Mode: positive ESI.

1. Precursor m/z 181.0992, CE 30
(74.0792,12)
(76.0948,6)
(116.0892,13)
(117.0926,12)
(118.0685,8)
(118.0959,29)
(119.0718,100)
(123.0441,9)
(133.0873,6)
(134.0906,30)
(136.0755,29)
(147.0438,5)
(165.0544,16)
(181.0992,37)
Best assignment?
Unassigned. The spectrum may be mixed. Retention 8.3 min.

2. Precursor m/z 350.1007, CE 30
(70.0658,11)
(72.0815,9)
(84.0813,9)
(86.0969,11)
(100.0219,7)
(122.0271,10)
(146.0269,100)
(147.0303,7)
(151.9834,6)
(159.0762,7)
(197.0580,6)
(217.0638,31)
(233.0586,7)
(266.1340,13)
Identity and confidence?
Candidate ion formulas, none certain: C12H20N3O7S+ (88% of fragment height). Top candidate: [M+H]+ of C12H19N3O7S. Assuming C12H20N3O7S+: fragments: 233.0586 C8H13N2O4S+, 217.0638 C8H13N2O3S+, 159.0762 C6H11N2O3+, 151.9834 C2H2NO7+, 146.0269 C5H8NO2S+, 122.0271 C3H8NO2S+, 100.0219 C4H6NS+, 86.0969 C5H12N+, 84.0813 C5H10N+, 72.0815 C4H10N+, 70.0658 C4H8N+. Retention 8.4 min.

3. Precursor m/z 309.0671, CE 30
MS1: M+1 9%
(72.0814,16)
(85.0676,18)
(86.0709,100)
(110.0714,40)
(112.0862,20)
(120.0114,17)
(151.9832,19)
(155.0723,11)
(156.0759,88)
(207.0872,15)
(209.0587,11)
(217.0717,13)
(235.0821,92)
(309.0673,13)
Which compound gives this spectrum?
By mass alone: 110.0714 C5H8N3+, 86.0709 C3H8N3+, 72.0814 C4H10N+. Possible markers: 110.0714 (histidine immonium). Retention 8.2 min.

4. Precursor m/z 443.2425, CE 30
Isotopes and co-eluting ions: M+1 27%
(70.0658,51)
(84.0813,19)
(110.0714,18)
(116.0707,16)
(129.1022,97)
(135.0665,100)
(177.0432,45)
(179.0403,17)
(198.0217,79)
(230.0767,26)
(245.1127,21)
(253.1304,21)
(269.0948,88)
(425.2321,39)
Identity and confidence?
Neutral losses: H2O to 425.2321. By mass alone: 135.0665 C6H7N4+, 129.1022 C6H13N2O+, 116.0707 C5H10NO2+, 110.0714 C5H8N3+, 84.0813 C5H10N+, 70.0658 C4H8N+. Possible markers: 110.0714 (histidine immonium), 84.0813 (lysine or pipecolate immonium), 70.0658 (proline immonium). Retention 8.2 min.

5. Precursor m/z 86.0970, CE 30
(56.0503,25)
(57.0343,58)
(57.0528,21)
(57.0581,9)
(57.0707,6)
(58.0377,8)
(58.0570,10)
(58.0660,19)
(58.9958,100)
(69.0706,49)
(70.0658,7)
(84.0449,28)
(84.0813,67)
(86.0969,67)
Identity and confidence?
Ion C5H12N+, likely [M+H]+ of C5H11N; structure open. The spectrum may be mixed. Retention 8.3 min.

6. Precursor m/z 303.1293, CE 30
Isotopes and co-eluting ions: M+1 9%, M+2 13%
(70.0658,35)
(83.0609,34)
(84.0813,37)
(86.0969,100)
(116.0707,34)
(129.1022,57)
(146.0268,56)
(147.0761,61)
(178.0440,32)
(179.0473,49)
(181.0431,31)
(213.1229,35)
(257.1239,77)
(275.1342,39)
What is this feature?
Candidate ion formulas, none certain: C11H19N4O6+ (75% of fragment height). Top candidate: [M+H]+ of C11H18N4O6. Assuming C11H19N4O6+: peaks explained: 275.1342 C10H19N4O5+, 257.1239 C10H17N4O4+, 213.1229 C10H17N2O3+, 147.0761 C5H11N2O3+, 129.1022 C6H13N2O+, 116.0707 C5H10NO2+, 86.0969 C5H12N+, 84.0813 C5H10N+, 83.0609 C4H7N2+, 70.0658 C4H8N+. Neutral losses: CO to 275.1342, CH2O2 to 257.1239. Retention 8.2 min.

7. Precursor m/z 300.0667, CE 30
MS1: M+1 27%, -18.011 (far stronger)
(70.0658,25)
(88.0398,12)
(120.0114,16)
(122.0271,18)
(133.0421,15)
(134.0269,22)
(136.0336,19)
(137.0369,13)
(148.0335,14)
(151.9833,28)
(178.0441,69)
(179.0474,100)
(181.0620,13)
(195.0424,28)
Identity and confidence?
By mass alone: 88.0398 C3H6NO2+, 70.0658 C4H8N+. Possible markers: 70.0658 (proline immonium). Retention 8.4 min.

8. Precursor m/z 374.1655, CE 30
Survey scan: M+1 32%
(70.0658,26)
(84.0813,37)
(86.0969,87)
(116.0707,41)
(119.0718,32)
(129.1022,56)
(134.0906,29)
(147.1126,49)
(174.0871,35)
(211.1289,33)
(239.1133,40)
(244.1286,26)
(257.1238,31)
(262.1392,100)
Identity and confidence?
By mass alone: 174.0871 C6H12N3O3+, 147.1126 C6H15N2O2+, 129.1022 C6H13N2O+, 116.0707 C5H10NO2+, 86.0969 C5H12N+, 84.0813 C5H10N+, 70.0658 C4H8N+. Possible markers: 86.0969 (leucine or isoleucine immonium), 84.0813 (lysine or pipecolate immonium), 70.0658 (proline immonium). Retention 8.3 min.

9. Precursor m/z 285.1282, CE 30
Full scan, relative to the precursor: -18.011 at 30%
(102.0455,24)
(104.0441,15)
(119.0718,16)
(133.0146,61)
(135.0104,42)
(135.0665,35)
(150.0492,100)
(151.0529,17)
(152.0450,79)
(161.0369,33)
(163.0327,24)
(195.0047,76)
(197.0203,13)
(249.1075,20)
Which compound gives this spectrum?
Neutral losses: 2 H2O to 249.1075. By mass alone: 152.0450 C6H6N3O2+. Retention 8.3 min.

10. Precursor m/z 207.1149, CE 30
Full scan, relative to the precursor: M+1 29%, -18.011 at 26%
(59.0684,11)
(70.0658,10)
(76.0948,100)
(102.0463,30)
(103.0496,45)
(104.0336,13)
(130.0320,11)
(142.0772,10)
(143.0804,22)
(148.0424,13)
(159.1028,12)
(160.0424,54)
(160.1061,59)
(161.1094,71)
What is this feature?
Neutral losses: CH2O2 to 161.1094, C3H9N to 148.0424. By mass alone: 70.0658 C4H8N+. Retention 8.2 min.

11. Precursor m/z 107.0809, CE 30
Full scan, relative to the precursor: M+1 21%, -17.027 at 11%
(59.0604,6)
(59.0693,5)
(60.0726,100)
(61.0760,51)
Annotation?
Neutral losses: CH2O2 to 61.0760. By mass alone: 61.0760 C2H9N2+, 59.0604 C2H7N2+. Retention 8.3 min.

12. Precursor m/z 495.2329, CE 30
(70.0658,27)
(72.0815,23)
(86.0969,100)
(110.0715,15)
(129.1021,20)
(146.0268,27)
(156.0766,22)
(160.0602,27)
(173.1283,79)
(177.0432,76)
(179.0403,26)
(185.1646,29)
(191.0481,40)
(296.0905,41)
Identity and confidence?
By mass alone: 156.0766 C6H10N3O2+, 129.1021 C6H13N2O+, 110.0715 C5H8N3+, 86.0969 C5H12N+, 72.0815 C4H10N+, 70.0658 C4H8N+. Possible markers: 110.0715 (histidine immonium), 86.0969 (leucine or isoleucine immonium), 70.0658 (proline immonium). Retention 8.2 min.

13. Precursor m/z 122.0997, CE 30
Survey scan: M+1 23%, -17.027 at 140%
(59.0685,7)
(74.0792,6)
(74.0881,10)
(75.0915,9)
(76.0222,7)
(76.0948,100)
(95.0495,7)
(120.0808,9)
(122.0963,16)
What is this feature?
Neutral losses: CH2O2 to 76.0948. Retention 8.3 min.

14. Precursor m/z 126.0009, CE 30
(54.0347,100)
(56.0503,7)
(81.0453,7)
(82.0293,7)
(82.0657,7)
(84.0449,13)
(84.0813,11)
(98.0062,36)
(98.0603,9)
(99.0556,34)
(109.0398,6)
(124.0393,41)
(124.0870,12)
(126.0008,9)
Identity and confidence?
Neutral losses: CO to 98.0062. Retention 8.3 min.

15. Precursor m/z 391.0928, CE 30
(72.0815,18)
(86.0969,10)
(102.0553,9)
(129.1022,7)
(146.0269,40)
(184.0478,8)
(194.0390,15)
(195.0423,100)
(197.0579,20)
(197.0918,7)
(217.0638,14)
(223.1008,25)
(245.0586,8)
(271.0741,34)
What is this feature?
Candidate ion formulas, none certain: C16H20N2NaO6S+ (100% of fragment height). By mass alone: 129.1022 C6H13N2O+, 102.0553 C4H8NO2+, 86.0969 C5H12N+, 72.0815 C4H10N+. The spectrum may be mixed. Retention 8.3 min.

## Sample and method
Organism or sample type: Mus musculus gut microbiota
Instrument: Thermo Q Exactive Orbitrap
Study design: Fecal microbiota from mice were cultured anaerobically with 13C-labelled inulin or 13C-cellulose to trace fiber-derived metabolites. The design pairs each mouse sample across the two fibers, and the culture medium was analysed by stable isotope-resolved metabolomics.
Dose: 4 g/L
Treatment: 13C-inulin
Time: 24 h
Method: HILIC positive mode
Material: culture medium of fecal microbiota
Project: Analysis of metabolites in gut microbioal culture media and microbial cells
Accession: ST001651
